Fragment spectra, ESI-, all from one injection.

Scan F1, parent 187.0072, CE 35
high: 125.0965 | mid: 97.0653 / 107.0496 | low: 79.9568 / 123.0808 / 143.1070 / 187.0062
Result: C7H7O4S-; most likely C7H8O4S as [M-H]-. No structure assigned. Much of the strong signal is not assigned to this ion. The spectrum may be mixed. Elutes at 511 s.

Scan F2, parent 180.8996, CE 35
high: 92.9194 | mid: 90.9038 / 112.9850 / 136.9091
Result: Likely inorganic or metal-containing ion. The spectrum may be mixed. Elutes at 523 s.

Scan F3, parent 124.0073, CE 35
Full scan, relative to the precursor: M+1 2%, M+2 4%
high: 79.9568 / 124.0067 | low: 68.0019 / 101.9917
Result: Tentatively Taurine, NCCS(=O)(=O)O or a related isomer (C2H7NO3S, [M-H]-). Elutes at 523 s.
Candidates for C2H7NO3S [M-H]-, with the chance of each: 0.49 Taurine, NCCS(=O)(=O)O; 0.04 dimethylsulfamic acid, CN(C)S(=O)(=O)O; 0.47 not listed

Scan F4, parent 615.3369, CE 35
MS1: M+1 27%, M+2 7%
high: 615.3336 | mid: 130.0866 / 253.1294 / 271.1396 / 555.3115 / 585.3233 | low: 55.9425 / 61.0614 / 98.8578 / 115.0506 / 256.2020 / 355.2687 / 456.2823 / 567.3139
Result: Neutral losses: CH2O to 585.3233, C2H4O2 to 555.3115. Elutes at 506 s.

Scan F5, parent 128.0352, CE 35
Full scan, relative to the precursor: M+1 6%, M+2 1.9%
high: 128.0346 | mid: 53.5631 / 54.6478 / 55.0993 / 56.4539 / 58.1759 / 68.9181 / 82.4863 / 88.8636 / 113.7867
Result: Composition C5H6NO3-; not identified further. A better scan would help confirm this. Much of the strong signal is not assigned to this ion. Elutes at 498 s.

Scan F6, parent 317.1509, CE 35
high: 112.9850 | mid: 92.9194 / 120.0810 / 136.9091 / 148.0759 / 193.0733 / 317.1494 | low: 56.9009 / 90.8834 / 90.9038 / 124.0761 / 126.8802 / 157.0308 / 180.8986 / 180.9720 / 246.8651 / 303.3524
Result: Tentative composition C17H21N2O4-. A better scan would help confirm this. Much of the strong signal is not assigned to this ion. The spectrum may be mixed. Elutes at 522 s.

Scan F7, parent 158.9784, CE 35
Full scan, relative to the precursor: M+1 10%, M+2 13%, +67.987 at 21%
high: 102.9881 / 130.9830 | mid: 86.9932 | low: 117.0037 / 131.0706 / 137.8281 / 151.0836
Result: Probably not a sample metabolite as such: magnesium adduct ion, MgC3H3O6-. Elutes at 520 s.

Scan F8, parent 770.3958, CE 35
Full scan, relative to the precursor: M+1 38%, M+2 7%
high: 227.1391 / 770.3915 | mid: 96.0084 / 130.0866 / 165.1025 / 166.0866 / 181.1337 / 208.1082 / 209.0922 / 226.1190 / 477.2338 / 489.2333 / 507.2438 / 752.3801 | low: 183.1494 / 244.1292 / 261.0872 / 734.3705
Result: Neutral losses: H2O to 752.3801. Elutes at 516 s.

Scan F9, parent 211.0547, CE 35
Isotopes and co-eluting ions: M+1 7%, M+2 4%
high: 184.0428 [C8H10NO2S- loss of HCN] | mid: 117.0377 [C5H9OS- loss of C4H2N2O] / 129.8286 / 140.0531 [C7H10NS- loss of C2HNO2] / 148.8110 / 148.8272 / 207.9077 / 211.0528 [precursor] | low: 76.8997 / 137.9106 / 148.8197 / 154.0866 / 168.8069
Result: C9H11N2O2S-; most likely C9H12N2O2S as [M-H]-. No structure assigned. Class: Carboxylic acids and derivatives. A better scan would help confirm this. Elutes at 499 s.

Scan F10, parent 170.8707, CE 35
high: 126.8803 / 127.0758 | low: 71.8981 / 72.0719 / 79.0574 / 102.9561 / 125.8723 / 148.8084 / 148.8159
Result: Likely inorganic or metal-containing ion. The spectrum may be mixed. Elutes at 496 s.

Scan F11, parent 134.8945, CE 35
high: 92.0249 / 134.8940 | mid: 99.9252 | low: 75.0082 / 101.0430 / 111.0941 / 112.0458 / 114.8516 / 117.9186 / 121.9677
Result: Likely inorganic or metal-containing ion. A better scan would help confirm this. The spectrum may be mixed. Elutes at 518 s.

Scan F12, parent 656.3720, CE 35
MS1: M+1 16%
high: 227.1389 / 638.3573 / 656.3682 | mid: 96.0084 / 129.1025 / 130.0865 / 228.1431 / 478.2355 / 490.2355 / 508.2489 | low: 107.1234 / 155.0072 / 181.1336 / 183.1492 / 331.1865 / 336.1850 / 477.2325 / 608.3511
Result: Neutral losses: H2O to 638.3573. Elutes at 501 s.

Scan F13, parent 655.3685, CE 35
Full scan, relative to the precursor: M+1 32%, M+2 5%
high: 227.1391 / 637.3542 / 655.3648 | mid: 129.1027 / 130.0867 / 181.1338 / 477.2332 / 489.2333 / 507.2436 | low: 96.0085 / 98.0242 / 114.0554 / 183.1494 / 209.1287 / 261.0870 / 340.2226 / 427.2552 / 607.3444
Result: Neutral losses: H2O to 637.3542. Elutes at 499 s.

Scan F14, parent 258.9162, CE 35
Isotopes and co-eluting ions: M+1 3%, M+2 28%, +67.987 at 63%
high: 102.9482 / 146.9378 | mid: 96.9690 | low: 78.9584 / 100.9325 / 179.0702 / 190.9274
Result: Likely inorganic or metal-containing ion. Elutes at 523 s.

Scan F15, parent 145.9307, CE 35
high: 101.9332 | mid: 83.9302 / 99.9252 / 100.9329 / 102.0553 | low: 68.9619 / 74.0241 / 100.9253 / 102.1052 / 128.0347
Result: Likely inorganic or metal-containing ion. The spectrum may be mixed. Elutes at 499 s.

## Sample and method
Sample origin: Homo sapiens
MS platform: Thermo Fusion Tribrid Orbitrap
Preparation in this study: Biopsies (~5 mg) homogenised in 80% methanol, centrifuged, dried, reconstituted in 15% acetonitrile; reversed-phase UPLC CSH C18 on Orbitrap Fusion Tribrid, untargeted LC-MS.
Material: colon biopsy
Clinical group: ulcerative colitis
Treatment: before FMT-AID
Sample metadata: factor: Pre-FMT; sample source: Biopsy
Dataset: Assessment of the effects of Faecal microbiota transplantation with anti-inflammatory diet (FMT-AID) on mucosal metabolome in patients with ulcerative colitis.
